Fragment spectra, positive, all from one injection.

{"title": 1, "pepmass": 563.2611, "mass_to_charge": [161.095, 239.179, 249.164, 256.297, 267.173, 285.182, 295.169, 313.176, 327.196, 355.189, 355.243, 356.195, 373.200, 374.201, 415.210, 416.214], "abundance": [37, 42, 36, 93, 130, 96, 114, 179, 35, 999, 41, 124, 882, 92, 525, 61], "assignment": ["", "C18H23+", "", "", "C19H23O+", "C19H25O2+", "", "C20H25O3+", "", "C22H27O4+", "", "", "C22H29O5+", "", "C24H31O6+", ""]}
Ion formula C33H39O8+; adduct and structure open. A better scan would help confirm this. (p = 0.91). Observed at 7.8 min.

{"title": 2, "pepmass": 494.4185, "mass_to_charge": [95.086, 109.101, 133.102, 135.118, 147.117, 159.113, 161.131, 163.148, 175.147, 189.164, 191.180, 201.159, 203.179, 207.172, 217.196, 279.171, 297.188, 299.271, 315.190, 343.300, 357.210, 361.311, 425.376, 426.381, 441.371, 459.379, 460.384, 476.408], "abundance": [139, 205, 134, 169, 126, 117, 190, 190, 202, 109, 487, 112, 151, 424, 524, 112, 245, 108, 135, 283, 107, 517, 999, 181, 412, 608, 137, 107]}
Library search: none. No formula scored well. Mass differences fit H2O + NH3 to 459.379. Fragments with one fitting formula: 163.148 C12H19+. Observed at 7.8 min.

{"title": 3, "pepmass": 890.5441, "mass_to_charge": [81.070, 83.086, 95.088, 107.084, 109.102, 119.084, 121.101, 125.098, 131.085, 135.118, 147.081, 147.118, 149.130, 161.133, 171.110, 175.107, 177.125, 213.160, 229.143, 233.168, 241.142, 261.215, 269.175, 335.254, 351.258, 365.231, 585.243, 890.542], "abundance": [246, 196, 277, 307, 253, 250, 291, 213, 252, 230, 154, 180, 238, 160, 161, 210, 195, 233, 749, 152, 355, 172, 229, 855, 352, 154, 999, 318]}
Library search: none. No formula scored well. Fragments with one fitting formula: 131.085 C10H11+, 107.084 C8H11+. Observed at 7.8 min.

{"title": 4, "pepmass": 540.3885, "mass_to_charge": [81.070, 91.055, 93.069, 95.049, 95.084, 107.084, 109.063, 109.100, 119.082, 121.102, 123.116, 125.097, 133.101, 135.118, 137.091, 145.099, 147.118, 148.120, 149.130, 159.115, 161.130, 163.112, 173.133, 175.150, 177.162, 193.085, 505.348, 540.388], "abundance": [704, 410, 714, 690, 713, 794, 615, 335, 443, 444, 368, 329, 835, 366, 277, 518, 880, 337, 386, 821, 373, 301, 348, 675, 503, 999, 373, 361], "assignment": ["C6H9+", "", "C7H9+", "C6H7O+", "C7H11+", "C8H11+", "", "C8H13+", "", "", "C9H15+", "", "", "", "", "C11H13+", "", "", "", "C12H15+", "", "", "", "", "C13H21+", "C11H13O3+", "C30H49O6+ (loss of H2O + NH3)", "precursor"]}
Ion formula probably C30H54NO7+. (p = 0.80). Observed at 7.8 min.

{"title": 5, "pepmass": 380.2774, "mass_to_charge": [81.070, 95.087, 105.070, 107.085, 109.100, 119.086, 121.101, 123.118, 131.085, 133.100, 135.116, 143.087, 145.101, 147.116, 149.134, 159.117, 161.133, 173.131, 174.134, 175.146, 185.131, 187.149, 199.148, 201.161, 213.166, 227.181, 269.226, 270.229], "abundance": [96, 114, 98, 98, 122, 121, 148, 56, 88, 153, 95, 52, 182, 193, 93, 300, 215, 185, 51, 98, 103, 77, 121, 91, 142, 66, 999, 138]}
Likely formula C22H34O4 ([M+NH4]+, ion C22H38NO4+). Observed at 7.8 min.

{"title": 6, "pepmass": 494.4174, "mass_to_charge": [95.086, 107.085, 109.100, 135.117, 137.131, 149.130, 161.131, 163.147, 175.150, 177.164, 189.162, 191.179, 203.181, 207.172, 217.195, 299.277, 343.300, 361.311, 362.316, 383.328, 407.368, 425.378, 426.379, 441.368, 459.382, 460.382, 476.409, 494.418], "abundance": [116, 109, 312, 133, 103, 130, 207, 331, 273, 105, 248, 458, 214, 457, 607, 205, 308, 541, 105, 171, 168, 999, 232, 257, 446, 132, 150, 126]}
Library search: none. No formula scored well. Fragments with one fitting formula: 163.147 C12H19+, 137.131 C10H17+, 109.100 C8H13+, 107.085 C8H11+. Observed at 7.8 min.

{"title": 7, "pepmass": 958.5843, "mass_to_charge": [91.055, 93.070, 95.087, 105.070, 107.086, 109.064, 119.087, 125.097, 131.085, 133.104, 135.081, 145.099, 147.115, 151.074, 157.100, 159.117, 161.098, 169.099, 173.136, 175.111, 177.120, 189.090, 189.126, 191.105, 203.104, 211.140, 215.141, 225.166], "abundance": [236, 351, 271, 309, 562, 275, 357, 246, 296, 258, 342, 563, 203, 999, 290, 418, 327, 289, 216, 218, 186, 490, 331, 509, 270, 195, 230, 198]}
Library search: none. No formula scored well. Fragments with one fitting formula: 157.100 C12H13+, 131.085 C10H11+. Observed at 7.8 min.

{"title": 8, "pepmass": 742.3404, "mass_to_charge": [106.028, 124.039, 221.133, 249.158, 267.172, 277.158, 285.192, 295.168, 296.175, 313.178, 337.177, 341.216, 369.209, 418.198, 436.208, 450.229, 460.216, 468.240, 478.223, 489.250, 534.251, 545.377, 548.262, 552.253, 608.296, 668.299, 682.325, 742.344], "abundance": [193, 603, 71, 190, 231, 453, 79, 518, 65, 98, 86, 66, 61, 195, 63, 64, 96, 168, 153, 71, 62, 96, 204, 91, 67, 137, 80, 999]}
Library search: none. No formula scored well. Fragments with one fitting formula: 124.039 C6H6NO2+. Observed at 7.9 min.

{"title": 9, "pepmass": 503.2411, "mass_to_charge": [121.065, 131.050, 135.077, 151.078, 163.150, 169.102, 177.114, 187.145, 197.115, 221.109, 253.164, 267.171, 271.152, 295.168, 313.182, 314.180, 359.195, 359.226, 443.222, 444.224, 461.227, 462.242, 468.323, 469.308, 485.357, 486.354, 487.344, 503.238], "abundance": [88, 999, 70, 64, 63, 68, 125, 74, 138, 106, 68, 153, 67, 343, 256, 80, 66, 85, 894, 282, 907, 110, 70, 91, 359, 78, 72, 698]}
Ion formula probably C31H35O6+. Observed at 7.9 min.

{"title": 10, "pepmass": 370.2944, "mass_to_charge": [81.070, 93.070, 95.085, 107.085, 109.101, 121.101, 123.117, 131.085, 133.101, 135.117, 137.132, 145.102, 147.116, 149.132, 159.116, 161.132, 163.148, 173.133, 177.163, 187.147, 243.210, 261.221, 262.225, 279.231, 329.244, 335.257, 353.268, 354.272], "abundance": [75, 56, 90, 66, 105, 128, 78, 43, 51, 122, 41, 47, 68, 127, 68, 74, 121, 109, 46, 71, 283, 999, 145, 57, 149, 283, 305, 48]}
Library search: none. No formula scored well. Mass differences fit H2O + NH3 to 335.257. Fragments with one fitting formula: 159.116 C12H15+, 109.101 C8H13+, 107.085 C8H11+, 95.085 C7H11+. Observed at 7.9 min.

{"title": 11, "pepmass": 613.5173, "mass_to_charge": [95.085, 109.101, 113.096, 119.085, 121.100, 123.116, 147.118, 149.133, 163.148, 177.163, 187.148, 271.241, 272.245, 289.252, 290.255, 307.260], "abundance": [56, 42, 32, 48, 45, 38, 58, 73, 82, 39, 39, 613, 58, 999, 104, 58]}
Ion formula C40H69O4+; adduct and structure open. Observed at 7.9 min.

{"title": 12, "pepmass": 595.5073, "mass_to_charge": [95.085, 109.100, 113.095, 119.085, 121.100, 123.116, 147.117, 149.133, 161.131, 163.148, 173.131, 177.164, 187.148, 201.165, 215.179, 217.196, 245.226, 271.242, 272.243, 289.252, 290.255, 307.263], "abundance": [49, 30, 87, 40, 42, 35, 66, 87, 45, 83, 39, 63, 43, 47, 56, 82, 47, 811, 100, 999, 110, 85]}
Ion formula C40H67O3+; adduct and structure open. Another ion of the same compound would help confirm this. Observed at 7.9 min.

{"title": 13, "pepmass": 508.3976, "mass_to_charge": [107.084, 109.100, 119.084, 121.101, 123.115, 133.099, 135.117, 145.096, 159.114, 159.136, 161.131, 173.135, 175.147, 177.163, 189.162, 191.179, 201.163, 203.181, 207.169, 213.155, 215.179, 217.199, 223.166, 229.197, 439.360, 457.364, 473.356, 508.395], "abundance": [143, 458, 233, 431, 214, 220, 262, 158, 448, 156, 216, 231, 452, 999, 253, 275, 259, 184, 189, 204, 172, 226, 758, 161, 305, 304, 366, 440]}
Ion formula probably C30H54NO5+. Observed at 8.0 min.

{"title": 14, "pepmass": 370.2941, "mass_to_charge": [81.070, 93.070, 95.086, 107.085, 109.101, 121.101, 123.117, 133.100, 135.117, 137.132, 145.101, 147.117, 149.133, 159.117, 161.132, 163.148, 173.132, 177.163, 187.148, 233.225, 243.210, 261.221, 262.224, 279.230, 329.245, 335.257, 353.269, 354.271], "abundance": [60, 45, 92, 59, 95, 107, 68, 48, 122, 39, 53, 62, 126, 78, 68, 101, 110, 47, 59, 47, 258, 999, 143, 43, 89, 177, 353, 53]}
Ion formula probably C21H40NO4+. The call may need more than this one scan. Observed at 8.0 min.

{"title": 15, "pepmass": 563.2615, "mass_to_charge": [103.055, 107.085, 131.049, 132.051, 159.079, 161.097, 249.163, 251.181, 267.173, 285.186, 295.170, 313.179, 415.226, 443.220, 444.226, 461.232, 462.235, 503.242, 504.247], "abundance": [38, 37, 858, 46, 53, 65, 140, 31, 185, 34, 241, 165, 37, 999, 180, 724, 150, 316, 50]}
Ion formula C33H39O8+; adduct and structure open. Observed at 8.0 min.

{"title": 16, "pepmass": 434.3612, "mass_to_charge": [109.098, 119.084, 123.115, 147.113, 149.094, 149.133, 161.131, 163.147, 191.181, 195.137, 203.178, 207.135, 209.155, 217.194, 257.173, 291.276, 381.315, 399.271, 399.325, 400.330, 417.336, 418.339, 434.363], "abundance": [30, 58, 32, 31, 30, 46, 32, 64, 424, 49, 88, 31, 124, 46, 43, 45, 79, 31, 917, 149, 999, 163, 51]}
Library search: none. No formula scored well. Fragments with one fitting formula: 163.147 C12H19+, 119.084 C9H11+. Observed at 8.0 min.

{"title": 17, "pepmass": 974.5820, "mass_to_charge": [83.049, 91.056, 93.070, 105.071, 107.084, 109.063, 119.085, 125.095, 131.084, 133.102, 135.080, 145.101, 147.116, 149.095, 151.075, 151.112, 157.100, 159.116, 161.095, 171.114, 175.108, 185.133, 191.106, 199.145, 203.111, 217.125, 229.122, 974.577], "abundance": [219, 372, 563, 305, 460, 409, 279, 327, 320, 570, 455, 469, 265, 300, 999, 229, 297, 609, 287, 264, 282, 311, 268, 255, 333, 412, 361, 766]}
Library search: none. No formula scored well. Fragments with one fitting formula: 159.116 C12H15+, 157.100 C12H13+, 135.080 C9H11O+, 131.084 C10H11+, 119.085 C9H11+, 107.084 C8H11+, 93.070 C7H9+, 83.049 C5H7O+. Observed at 8.0 min.

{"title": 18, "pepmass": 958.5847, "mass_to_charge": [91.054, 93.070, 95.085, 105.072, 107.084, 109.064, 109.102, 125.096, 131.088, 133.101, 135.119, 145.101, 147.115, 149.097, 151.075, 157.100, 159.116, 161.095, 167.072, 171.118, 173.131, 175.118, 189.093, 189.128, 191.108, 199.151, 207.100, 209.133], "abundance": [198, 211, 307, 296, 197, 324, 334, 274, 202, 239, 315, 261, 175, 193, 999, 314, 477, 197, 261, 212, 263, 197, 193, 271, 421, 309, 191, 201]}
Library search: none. No formula scored well. Fragments with one fitting formula: 173.131 C13H17+, 159.116 C12H15+, 157.100 C12H13+, 145.101 C11H13+, 125.096 C8H13O+, 95.085 C7H11+, 91.054 C7H7+. Possible markers: 91.054 (benzyl or tropylium). Observed at 8.0 min.

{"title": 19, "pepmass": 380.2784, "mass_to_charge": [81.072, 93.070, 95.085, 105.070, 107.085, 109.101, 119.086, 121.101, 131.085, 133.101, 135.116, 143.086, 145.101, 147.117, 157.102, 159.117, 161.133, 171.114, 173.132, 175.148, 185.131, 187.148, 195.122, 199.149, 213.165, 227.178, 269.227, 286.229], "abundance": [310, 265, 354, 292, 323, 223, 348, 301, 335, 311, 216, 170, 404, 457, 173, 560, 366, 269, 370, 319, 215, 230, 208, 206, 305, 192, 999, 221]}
Likely formula C22H34O4 ([M+NH4]+, ion C22H38NO4+). Observed at 8.1 min.

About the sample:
Sample origin: Euphorbia lagascae
Acquired on: maXis
Method: LC-MS/MS reverse phase C18, ESI positive, qTOF maXis II
Setting: botanical garden greenhouse
Material: whole plant, pooled specimens
Extract: ethyl acetate then acetonitrile
Study: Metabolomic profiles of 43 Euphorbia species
